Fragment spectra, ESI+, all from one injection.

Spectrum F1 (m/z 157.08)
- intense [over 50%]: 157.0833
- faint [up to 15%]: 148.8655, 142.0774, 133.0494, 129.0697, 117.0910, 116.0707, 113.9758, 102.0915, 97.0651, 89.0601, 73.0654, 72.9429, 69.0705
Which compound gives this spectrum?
No annotation. tR 3676 s.

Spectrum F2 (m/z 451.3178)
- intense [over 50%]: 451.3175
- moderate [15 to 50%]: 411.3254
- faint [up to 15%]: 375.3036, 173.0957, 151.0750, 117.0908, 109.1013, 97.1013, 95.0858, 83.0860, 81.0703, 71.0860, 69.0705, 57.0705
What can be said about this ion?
Small ions: 117.0908 C6H13O2+, 109.1013 C8H13+, 97.1013 C7H13+, 95.0858 C7H11+. tR 3678 s.

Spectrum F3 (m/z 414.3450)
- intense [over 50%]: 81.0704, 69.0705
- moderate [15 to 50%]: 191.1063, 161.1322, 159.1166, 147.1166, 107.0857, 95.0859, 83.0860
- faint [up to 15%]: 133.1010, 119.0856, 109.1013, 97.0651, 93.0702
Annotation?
Small ions: 161.1322 C12H17+, 159.1166 C12H15+, 147.1166 C11H15+, 133.1010 C10H13+, 119.0856 C9H11+, 109.1013 C8H13+, 107.0857 C8H11+, 97.0651 C6H9O+, 95.0859 C7H11+, 93.0702 C7H9+. tR 3679 s.

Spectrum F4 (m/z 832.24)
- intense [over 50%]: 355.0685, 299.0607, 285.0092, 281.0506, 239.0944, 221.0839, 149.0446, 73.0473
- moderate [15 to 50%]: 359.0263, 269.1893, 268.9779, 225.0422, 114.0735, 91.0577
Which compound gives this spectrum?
Small ions: 149.0446 C5H9O5+. tR 3679 s.

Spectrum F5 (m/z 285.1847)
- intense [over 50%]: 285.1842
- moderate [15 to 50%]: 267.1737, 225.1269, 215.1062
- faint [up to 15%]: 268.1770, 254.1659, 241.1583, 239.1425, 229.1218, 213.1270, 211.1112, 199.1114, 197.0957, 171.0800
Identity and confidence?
Unassigned. tR 3680 s.

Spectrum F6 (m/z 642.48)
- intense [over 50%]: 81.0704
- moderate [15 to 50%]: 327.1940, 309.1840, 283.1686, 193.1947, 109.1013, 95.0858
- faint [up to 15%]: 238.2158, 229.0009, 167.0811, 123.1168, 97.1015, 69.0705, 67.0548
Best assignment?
Small ions: 167.0811 C8H11N2O2+, 123.1168 C9H15+, 109.1013 C8H13+, 97.1015 C7H13+, 95.0858 C7H11+. tR 3681 s.

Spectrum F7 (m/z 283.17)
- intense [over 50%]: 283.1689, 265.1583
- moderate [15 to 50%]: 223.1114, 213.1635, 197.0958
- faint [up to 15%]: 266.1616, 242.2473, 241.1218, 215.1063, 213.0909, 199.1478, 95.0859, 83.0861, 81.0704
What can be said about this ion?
Unknown. tR 3682 s.

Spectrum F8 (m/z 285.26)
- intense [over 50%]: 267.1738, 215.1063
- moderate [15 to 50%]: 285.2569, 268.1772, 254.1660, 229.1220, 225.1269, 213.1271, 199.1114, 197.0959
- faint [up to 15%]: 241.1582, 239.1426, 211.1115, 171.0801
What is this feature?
Unassigned. tR 3682 s.

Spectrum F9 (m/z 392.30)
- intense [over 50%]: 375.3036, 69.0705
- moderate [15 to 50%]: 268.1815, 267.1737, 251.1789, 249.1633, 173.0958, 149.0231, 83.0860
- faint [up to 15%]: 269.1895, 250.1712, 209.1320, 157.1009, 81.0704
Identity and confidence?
Small ions: 157.1009 C12H13+. tR 3682 s.

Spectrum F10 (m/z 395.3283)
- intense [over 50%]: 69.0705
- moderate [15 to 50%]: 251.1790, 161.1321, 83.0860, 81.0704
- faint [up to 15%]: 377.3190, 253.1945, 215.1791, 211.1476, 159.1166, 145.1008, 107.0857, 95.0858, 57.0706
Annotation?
Small ions: 161.1321 C12H17+, 159.1166 C12H15+, 145.1008 C11H13+, 107.0857 C8H11+, 95.0858 C7H11+. tR 3684 s.

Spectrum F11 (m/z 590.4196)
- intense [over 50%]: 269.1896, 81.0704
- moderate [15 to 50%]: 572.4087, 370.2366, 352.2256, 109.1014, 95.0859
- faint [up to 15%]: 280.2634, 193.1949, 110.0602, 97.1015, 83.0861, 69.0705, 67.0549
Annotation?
Small ions: 110.0602 C6H8NO+, 109.1014 C8H13+, 97.1015 C7H13+. tR 3688 s.

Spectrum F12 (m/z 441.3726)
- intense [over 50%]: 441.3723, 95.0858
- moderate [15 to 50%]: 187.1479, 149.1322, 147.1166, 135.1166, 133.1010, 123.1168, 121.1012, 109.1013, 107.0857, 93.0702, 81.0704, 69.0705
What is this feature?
Small ions: 149.1322 C11H17+, 147.1166 C11H15+, 135.1166 C10H15+, 133.1010 C10H13+, 123.1168 C9H15+, 121.1012 C9H13+, 109.1013 C8H13+, 107.0857 C8H11+, 95.0858 C7H11+, 93.0702 C7H9+. tR 3688 s.

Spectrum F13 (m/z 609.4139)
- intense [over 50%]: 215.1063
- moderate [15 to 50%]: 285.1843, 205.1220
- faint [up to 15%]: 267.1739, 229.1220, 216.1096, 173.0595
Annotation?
Unassigned. tR 3689 s.

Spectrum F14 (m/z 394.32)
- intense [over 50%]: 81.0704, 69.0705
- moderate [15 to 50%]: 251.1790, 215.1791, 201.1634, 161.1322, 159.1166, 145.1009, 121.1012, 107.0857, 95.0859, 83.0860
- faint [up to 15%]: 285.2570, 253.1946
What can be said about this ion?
Small ions: 161.1322 C12H17+, 159.1166 C12H15+, 145.1009 C11H13+, 121.1012 C9H13+, 107.0857 C8H11+, 95.0859 C7H11+. tR 3692 s.

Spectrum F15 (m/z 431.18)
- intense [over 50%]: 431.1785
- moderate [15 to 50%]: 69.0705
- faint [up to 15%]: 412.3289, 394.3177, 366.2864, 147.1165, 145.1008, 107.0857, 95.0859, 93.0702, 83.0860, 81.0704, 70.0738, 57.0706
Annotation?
Small ions: 147.1165 C11H15+, 145.1008 C11H13+, 107.0857 C8H11+, 93.0702 C7H9+. tR 3694 s.

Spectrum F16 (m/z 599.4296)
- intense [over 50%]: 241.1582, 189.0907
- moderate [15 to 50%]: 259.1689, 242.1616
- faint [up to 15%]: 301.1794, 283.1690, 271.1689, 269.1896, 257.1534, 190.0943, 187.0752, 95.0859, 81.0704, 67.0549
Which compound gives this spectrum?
Small ions: 95.0859 C7H11+. tR 3694 s.

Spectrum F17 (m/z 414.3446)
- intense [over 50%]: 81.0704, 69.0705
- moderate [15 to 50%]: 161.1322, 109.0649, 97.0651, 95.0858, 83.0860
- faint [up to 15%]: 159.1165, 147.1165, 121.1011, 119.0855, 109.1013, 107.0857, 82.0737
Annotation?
Small ions: 161.1322 C12H17+, 159.1165 C12H15+, 147.1165 C11H15+, 121.1011 C9H13+, 119.0855 C9H11+, 109.1013 C8H13+, 109.0649 C7H9O+, 107.0857 C8H11+, 97.0651 C6H9O+, 95.0858 C7H11+. tR 3699 s.

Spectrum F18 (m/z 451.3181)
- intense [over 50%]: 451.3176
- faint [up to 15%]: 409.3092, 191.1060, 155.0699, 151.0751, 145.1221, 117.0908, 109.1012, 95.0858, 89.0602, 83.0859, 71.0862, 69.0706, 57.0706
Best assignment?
Small ions: 155.0699 C8H11O3+, 151.0751 C9H11O2+, 145.1221 C8H17O2+, 117.0908 C6H13O2+, 109.1012 C8H13+, 95.0858 C7H11+. tR 3700 s.

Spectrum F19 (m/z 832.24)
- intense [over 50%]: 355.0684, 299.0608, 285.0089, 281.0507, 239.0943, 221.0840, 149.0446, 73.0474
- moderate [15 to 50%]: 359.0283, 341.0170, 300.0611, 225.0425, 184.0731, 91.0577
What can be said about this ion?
Small ions: 149.0446 C5H9O5+. tR 3701 s.

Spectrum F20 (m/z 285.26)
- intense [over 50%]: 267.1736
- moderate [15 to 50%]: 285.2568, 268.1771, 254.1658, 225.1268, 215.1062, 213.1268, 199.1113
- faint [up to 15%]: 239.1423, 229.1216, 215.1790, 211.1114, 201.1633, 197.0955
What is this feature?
Not annotated. tR 3702 s.

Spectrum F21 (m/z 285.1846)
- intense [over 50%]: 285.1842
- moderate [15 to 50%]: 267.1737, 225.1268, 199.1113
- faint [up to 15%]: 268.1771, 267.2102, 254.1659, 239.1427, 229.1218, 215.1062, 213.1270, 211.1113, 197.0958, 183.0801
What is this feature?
Not annotated. tR 3722 s.

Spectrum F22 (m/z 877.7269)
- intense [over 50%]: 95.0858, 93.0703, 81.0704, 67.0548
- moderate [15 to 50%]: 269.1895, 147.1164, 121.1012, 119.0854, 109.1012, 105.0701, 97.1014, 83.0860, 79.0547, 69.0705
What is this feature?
Small ions: 147.1164 C11H15+, 121.1012 C9H13+, 119.0854 C9H11+, 109.1012 C8H13+, 105.0701 C8H9+, 97.1014 C7H13+, 95.0858 C7H11+. tR 3729 s.

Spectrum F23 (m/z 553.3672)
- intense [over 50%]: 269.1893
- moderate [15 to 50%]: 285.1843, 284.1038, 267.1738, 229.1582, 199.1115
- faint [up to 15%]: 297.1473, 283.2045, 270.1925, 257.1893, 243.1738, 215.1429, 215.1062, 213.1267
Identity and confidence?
No confident match or formula. tR 3729 s.

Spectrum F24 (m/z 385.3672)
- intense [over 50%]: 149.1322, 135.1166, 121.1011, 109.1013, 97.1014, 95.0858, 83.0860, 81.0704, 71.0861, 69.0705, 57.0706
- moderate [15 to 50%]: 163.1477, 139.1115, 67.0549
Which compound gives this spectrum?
Small ions: 163.1477 C12H19+, 149.1322 C11H17+, 139.1115 C9H15O+, 135.1166 C10H15+, 121.1011 C9H13+, 109.1013 C8H13+, 97.1014 C7H13+, 95.0858 C7H11+. tR 3731 s.

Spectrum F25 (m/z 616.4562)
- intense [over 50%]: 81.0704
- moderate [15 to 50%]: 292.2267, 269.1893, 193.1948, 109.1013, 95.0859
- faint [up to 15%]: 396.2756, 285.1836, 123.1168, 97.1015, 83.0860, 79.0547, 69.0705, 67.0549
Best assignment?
Small ions: 123.1168 C9H15+, 109.1013 C8H13+, 97.1015 C7H13+, 95.0859 C7H11+. tR 3749 s.

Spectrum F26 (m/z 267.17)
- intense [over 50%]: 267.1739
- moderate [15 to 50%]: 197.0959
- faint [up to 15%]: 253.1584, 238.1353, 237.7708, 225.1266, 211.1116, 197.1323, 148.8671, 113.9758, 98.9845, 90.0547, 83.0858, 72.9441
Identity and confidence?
Small ions: 90.0547 C3H8NO2+, 83.0858 C6H11+. tR 3749 s.

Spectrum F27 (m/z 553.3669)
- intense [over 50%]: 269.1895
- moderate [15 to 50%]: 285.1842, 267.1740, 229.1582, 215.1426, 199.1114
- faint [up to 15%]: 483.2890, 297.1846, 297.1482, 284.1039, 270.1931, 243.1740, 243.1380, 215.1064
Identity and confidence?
Not annotated. tR 3750 s.

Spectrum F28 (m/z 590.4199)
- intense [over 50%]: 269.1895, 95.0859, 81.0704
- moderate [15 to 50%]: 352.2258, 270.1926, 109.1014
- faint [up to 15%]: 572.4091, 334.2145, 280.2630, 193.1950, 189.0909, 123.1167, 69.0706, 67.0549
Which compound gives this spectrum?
Small ions: 123.1167 C9H15+, 109.1014 C8H13+, 95.0859 C7H11+. tR 3755 s.

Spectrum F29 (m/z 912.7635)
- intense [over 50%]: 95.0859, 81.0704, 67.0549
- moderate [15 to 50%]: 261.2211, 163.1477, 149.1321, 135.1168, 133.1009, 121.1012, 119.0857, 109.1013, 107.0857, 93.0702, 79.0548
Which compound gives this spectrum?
Small ions: 163.1477 C12H19+, 149.1321 C11H17+, 135.1168 C10H15+, 133.1009 C10H13+, 121.1012 C9H13+, 119.0857 C9H11+, 109.1013 C8H13+, 107.0857 C8H11+, 93.0702 C7H9+. tR 3755 s.

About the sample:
Organism: Aspergillus wentii
Mass spectrometer: Q Exactive
Dataset: FAC-MS A terreus
